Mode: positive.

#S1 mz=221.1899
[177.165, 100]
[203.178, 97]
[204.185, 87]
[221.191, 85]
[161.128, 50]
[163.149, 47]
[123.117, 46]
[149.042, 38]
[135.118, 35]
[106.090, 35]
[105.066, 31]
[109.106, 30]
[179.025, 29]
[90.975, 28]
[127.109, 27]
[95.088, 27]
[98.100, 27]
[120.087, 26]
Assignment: Ion formula C15H25O+; adduct and structure open. Some main peaks are unassigned, so the spectrum may be mixed. tR 5.3 min.

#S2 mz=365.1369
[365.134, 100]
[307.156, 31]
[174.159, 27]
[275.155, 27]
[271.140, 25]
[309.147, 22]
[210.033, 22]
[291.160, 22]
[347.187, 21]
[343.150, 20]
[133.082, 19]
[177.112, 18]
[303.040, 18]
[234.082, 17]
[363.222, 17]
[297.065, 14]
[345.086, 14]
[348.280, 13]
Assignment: Tentative composition C20H22NaO5+. Another ion of the same compound would help confirm this. Some main peaks are unassigned, so the spectrum may be mixed. tR 6.4 min.

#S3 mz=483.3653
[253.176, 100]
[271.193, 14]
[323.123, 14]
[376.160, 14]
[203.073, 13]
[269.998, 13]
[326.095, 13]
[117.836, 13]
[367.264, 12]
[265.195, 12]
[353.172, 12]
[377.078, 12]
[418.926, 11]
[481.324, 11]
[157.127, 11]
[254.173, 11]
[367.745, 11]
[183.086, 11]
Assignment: Ion formula C26H52NaO6+; adduct and structure open. Another ion of the same compound would help confirm this. Some main peaks are unassigned, so the spectrum may be mixed. tR 6.1 min.

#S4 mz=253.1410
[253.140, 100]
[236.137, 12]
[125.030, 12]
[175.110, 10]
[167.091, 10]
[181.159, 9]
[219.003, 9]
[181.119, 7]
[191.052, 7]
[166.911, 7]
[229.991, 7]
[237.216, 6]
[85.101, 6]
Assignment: Ion formula C12H22NaO4+; adduct and structure open. Another ion of the same compound would help confirm this. tR 5.5 min.

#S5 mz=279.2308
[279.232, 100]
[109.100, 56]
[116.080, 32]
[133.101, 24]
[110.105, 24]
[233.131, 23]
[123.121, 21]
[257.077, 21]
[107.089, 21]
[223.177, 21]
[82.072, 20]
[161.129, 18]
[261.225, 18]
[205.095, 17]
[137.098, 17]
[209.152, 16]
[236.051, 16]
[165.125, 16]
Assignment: Tentative composition C18H31O2+. Some main peaks are unassigned, so the spectrum may be mixed. tR 6.0 min.

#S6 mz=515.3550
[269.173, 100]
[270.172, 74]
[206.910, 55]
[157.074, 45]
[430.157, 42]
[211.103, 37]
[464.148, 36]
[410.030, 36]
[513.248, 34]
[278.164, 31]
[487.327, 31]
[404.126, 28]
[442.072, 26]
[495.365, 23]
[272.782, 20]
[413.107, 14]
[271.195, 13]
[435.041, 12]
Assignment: Ion formula C26H52NaO8+; adduct and structure open. Another ion of the same compound would help confirm this. Some main peaks are unassigned, so the spectrum may be mixed. tR 5.3 min.

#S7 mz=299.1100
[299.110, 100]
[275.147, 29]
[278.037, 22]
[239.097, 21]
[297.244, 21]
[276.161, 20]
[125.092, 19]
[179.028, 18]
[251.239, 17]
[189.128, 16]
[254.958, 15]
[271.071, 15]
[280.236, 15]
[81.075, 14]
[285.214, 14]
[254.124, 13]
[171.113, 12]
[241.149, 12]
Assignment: Ion formula C12H20NaO7+; adduct and structure open. Another ion of the same compound would help confirm this. Some main peaks are unassigned, so the spectrum may be mixed. tR 5.6 min.

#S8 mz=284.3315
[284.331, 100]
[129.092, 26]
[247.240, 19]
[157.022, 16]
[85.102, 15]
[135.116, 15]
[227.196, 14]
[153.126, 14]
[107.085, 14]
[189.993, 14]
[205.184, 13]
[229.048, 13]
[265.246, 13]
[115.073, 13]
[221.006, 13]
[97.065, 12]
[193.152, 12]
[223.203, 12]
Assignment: Tentative composition C19H42N+. This scan alone may not settle the call. Some main peaks are unassigned, so the spectrum may be mixed. tR 6.7 min.

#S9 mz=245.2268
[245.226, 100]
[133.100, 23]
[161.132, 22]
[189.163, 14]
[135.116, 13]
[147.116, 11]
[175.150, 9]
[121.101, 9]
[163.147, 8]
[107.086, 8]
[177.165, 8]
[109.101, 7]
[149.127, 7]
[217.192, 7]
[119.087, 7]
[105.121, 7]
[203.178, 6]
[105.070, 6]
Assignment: Tentative composition C18H29+. tR 6.3 min.
Peak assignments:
  m/z 105.070 C8H9+
  m/z 107.086 C8H11+
  m/z 109.101 C8H13+
  m/z 121.101 C9H13+
  m/z 133.100 C10H13+
  m/z 135.116 C10H15+
  m/z 147.116 C11H15+ (loss of C7H14)
  m/z 161.132 C12H17+ (loss of C6H12)
  m/z 163.147 C12H19+ (loss of C6H10)
  m/z 189.163 C14H21+ (loss of C4H8)
  m/z 203.178 C15H23+ (loss of C3H6)
  m/z 245.226 C18H29+ precursor

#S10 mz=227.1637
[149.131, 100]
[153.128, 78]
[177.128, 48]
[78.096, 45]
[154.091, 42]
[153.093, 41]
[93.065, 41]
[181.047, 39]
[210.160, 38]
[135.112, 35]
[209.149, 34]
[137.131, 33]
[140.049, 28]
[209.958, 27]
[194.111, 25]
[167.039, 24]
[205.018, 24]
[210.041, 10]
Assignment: Tentative composition C13H23O3+. Some main peaks are unassigned, so the spectrum may be mixed. tR 6.2 min.

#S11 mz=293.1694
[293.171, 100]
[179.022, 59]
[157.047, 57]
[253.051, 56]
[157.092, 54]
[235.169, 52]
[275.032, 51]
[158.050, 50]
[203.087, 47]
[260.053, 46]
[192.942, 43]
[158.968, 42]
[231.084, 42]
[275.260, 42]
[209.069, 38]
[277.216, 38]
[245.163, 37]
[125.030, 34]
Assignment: Not annotated. tR 5.4 min.

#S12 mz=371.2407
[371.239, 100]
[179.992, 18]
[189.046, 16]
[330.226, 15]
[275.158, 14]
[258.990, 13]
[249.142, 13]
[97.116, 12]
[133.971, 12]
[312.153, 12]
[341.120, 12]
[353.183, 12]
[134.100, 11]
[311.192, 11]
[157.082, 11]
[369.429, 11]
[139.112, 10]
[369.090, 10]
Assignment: Ion formula C18H36NaO6+; adduct and structure open. Another ion of the same compound would help confirm this. Some main peaks are unassigned, so the spectrum may be mixed. tR 5.7 min.

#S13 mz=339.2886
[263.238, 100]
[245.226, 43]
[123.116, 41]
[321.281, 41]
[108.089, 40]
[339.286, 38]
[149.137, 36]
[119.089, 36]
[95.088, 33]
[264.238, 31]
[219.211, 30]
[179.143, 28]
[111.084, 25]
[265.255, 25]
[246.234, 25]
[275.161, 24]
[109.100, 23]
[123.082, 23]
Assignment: Tentative composition C21H39O3+. tR 6.6 min.

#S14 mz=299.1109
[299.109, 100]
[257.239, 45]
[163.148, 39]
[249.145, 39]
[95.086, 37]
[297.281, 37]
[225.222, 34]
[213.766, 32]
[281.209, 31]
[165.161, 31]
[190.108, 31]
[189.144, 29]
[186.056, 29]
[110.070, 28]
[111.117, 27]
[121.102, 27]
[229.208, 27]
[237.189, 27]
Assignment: Ion formula C12H20NaO7+; adduct and structure open. Another ion of the same compound would help confirm this. Some main peaks are unassigned, so the spectrum may be mixed. tR 6.6 min.

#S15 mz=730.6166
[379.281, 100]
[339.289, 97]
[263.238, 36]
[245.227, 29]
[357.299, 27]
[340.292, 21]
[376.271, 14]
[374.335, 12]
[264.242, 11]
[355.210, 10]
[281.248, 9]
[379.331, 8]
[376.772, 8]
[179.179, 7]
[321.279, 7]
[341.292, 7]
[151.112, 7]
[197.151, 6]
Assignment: Probably MG 18:1, C21H40O4, as [2M+NH4]+. Another ion of the same compound would help confirm this. tR 6.6 min.
Peak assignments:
  m/z 151.112 C10H15O+
  m/z 179.179 C13H23+
  m/z 245.227 C18H29+
  m/z 263.238 C18H31O+
  m/z 281.248 C18H33O2+
  m/z 321.279 C21H37O2+
  m/z 339.289 C21H39O3+
  m/z 355.210 C19H31O6+
  m/z 357.299 C21H41O4+
  m/z 376.271 C19H38NO6+
  m/z 379.281 C23H39O4+

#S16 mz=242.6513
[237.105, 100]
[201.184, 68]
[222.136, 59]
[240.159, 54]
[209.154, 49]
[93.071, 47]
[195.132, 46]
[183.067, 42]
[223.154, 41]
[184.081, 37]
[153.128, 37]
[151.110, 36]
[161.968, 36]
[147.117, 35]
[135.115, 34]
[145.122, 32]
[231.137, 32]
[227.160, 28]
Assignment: Not annotated. tR 5.2 min.

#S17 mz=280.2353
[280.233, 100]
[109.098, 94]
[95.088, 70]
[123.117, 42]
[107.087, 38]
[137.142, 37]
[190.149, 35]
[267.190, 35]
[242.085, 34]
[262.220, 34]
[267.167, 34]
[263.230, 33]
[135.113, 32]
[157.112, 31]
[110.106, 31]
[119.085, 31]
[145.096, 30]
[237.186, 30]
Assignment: Not annotated. tR 6.0 min.

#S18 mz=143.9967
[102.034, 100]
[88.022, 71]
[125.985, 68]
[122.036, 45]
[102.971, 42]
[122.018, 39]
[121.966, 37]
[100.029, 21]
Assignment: Precursor loses H2O to 125.985. tR 5.8 min.

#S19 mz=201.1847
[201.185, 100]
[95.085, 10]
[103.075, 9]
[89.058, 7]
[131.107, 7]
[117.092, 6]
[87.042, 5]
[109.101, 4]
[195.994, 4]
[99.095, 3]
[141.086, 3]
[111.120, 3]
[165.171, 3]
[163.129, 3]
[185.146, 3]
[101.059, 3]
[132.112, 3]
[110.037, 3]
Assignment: Ion formula C12H25O2+; adduct and structure open. tR 6.8 min.

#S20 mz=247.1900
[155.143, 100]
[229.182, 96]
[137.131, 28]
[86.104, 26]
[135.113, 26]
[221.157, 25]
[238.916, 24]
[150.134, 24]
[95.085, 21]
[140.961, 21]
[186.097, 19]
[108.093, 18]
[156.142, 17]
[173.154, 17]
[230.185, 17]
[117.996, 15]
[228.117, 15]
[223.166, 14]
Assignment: Tentatively the lipid MG 10:0 (C13H26O4, [M+H]+). Some main peaks are unassigned, so the spectrum may be mixed. tR 5.2 min.

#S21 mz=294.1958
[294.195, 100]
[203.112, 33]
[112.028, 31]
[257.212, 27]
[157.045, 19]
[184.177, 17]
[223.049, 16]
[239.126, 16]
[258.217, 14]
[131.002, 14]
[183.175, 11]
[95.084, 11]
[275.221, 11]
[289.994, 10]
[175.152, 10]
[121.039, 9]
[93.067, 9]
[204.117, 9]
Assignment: Unassigned. tR 5.9 min.

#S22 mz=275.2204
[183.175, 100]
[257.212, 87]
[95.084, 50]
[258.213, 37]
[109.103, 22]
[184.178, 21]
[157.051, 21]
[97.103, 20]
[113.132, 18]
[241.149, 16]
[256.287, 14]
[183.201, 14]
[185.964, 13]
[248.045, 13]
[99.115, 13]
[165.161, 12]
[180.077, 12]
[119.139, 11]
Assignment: Tentatively the lipid MG 12:0 (C15H30O4, [M+H]+). tR 6.0 min.
Peak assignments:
  m/z 95.084 C7H11+
  m/z 97.103 C7H13+
  m/z 113.132 C8H17+
  m/z 183.175 C12H23O+ (loss of C3H8O3)
  m/z 257.212 C15H29O3+ (loss of H2O)

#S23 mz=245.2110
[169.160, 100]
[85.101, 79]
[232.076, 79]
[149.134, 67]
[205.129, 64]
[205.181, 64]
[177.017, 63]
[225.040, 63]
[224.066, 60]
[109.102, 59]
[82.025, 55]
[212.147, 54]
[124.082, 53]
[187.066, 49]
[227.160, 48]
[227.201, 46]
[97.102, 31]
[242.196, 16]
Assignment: Tentative composition C14H29O3+. tR 6.5 min.

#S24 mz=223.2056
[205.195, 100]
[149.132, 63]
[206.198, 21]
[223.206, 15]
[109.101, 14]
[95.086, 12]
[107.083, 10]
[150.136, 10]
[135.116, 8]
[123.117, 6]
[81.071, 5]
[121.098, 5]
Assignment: Ion C15H27O+, likely [M+H]+ of C15H26O; structure open. tR 6.6 min.
Chance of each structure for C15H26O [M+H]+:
  gamma-Eudesmol, CC1=C2CC(C(C)(C)O)CCC2(C)CCC1 (0.12)
  Eremoligenol, CC1CCC=C2CCC(C(C)(C)O)CC21C (0.04)
  CC1(C)CCCC2=C1CC(C(C)(C)O)CC2 (0.04)
  other (0.80)
Peak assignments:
  m/z 81.071 C6H9+
  m/z 95.086 C7H11+
  m/z 109.101 C8H13+
  m/z 123.117 C9H15+
  m/z 135.116 C10H15+ (loss of C5H12O)
  m/z 149.132 C11H17+ (loss of C4H10O)
  m/z 205.195 C15H25+ (loss of H2O)
  m/z 223.206 C15H27O+ precursor

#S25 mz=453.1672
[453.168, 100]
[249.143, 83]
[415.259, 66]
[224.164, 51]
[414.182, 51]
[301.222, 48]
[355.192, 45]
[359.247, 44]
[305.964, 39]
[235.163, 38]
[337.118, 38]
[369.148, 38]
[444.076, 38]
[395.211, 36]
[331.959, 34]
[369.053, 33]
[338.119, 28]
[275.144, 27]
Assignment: Tentative composition C24H30KO6+. Another ion of the same compound would help confirm this. Some main peaks are unassigned, so the spectrum may be mixed. tR 5.4 min.

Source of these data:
Organism listed for the study: Homo sapiens
MS platform: maXis
Sample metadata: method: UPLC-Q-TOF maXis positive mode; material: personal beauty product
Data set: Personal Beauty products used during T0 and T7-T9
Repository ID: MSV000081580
